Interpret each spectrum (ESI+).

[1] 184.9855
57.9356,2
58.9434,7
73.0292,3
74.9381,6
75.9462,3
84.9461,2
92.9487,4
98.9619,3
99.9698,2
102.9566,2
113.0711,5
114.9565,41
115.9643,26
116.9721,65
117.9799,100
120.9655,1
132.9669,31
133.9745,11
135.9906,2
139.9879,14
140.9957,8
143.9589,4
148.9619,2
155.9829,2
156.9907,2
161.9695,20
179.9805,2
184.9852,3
Reads as inorganic or metal-containing ion. Confidence 0.80. Retention time: 13.9 min.

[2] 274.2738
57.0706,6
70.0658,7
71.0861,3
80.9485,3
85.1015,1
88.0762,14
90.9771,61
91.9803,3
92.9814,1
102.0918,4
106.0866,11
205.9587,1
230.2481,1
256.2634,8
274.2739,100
Ion formula C16H36NO2+; adduct and structure open. Retention time: 13.9 min.

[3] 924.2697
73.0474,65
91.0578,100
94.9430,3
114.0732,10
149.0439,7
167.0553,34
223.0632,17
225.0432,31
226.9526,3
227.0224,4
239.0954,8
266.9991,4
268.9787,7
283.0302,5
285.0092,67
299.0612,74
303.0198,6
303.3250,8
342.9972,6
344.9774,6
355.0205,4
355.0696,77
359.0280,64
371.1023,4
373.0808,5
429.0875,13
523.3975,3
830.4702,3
Reads as siloxane background ion. Confidence 0.95. Retention time: 13.8 min.

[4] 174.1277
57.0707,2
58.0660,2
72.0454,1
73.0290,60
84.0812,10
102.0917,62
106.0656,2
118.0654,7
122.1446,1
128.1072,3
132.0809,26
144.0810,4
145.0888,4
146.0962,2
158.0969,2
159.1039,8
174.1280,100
Likely 2,2,4-Trimethyl-1,2-dihydroquinoline, CC1=CC(C)(C)Nc2ccccc21 (C12H15N, [M+H]+). Retention time: 13.9 min.

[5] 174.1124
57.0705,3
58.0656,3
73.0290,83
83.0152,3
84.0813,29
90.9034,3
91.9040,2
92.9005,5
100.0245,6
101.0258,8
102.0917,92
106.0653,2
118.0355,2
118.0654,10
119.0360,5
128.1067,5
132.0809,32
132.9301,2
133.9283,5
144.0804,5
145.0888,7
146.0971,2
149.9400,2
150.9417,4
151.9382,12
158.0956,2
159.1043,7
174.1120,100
Ion formula probably C8H16NO3+. Confidence 0.81. Retention time: 13.9 min.
Annotated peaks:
- 73.0290 C3H5O2+
- 84.0813 C5H10N+ (C3H6O3 lost)
- 102.0917 C5H12NO+ (C3H4O2 lost)
- 128.1067 C7H14NO+ (CH2O2 lost)
- 174.1120 precursor

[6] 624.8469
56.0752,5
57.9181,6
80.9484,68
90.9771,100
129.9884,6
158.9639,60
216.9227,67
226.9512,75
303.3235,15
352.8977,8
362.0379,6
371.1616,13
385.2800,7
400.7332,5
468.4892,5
Reads as inorganic or metal-containing ion. Confidence 0.80. Retention time: 13.9 min.

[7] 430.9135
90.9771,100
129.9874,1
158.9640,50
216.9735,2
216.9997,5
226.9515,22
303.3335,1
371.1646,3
Reads as salt cluster ion (C6H6O12Na7+). Confidence 0.84. Retention time: 13.9 min.

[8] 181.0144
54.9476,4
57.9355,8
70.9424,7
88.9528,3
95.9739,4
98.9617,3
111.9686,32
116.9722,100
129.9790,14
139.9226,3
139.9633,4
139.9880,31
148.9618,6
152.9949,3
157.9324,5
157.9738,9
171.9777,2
Reads as inorganic or metal-containing ion. Confidence 0.80. Retention time: 14.0 min.

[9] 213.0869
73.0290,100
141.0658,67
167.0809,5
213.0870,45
Ion C9H13N2O4+, likely [M+H]+ of C9H12N2O4; structure open. Confidence 0.84. Retention time: 13.9 min.
Annotated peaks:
- 73.0290 C3H5O2+
- 141.0658 C6H9N2O2+ (C3H4O2 lost)
- 167.0809 C8H11N2O2+ (CH2O2 lost)
- 213.0870 precursor
Candidates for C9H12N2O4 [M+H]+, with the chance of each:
- 3-[3-(2-carboxyethyl)imidazol-3-ium-1-yl]propanoic acid, O=C([O-])CC[n+]1ccn(CCC(=O)O)c1 15%
- something else 85%

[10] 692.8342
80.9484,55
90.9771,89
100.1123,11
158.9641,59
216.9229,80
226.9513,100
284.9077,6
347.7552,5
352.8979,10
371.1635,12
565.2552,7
Reads as inorganic or metal-containing ion. Confidence 0.80. Retention time: 13.9 min.

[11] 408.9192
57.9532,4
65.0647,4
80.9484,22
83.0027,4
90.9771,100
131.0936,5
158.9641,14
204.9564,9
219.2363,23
Reads as inorganic or metal-containing ion. Confidence 0.80. Retention time: 14.0 min.

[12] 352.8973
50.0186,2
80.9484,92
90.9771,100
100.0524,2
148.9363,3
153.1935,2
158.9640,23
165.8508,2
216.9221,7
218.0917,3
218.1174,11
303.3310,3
Reads as inorganic or metal-containing ion. Confidence 0.80. Retention time: 13.8 min.

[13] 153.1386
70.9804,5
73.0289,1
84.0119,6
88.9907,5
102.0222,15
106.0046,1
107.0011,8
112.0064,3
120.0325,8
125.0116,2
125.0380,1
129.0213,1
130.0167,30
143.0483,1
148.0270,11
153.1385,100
Ion formula probably C9H17N2+. This ion alone may not settle the call. Retention time: 13.9 min.

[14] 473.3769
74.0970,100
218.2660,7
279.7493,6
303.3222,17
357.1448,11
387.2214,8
Fragments with one fitting formula: 74.0970 C4H12N+. Candidate ion formulas, none certain: C26H53N2O3S+ (39% of fragment height). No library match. Retention time: 13.9 min.

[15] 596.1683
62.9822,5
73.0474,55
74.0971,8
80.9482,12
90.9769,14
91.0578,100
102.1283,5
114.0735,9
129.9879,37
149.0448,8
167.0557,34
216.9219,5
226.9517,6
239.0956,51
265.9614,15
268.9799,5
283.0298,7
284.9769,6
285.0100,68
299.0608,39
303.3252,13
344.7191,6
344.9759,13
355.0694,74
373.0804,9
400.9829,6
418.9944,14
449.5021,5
Reads as siloxane background ion. Confidence 0.95. Retention time: 13.9 min.

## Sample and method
Source given for the study: environmental samples
Acquired on: Q Exactive
Method: LC-MS/MS positive mode, Q Exactive
Setting: shipboard incubation experiment
Material: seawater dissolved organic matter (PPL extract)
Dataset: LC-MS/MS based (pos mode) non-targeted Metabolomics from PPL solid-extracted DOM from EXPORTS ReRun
